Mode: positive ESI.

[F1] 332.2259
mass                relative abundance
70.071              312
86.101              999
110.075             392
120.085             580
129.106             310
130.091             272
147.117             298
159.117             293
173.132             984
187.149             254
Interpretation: Best ion formula, uncertain: C20H30NO3+. This spectrum alone may not be enough to confirm it. Some main peaks are unassigned, so the spectrum may be mixed. RT 3.1 min.

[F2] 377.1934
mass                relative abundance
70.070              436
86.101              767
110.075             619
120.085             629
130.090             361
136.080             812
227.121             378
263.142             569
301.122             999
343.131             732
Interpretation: Best ion formula, uncertain: C16H29N2O8+. A better scan would help confirm this. Some main peaks are unassigned, so the spectrum may be mixed. RT 3.1 min.

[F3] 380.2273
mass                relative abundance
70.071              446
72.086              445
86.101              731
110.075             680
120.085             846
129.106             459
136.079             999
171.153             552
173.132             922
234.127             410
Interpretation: Best ion formula, uncertain: C17H34NO8+. This ion alone may not settle the call. Some main peaks are unassigned, so the spectrum may be mixed. RT 3.0 min.

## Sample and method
Organism or sample type: Mus musculus
Instrument: impact
Study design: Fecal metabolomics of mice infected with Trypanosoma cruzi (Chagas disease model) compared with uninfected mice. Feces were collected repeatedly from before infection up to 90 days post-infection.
Latitude and longitude as deposited: 32.84 N, 117.26 W
Infection phase: post
Treatment: uninfected control
Method: LC-MS C18 positive ESI, maXis Impact
Material: feces
Health: healthy
Time: day 24 post-infection
Extract: 50% methanol
Tags: Chagas, fecal, Trypanosoma cruzi
MassIVE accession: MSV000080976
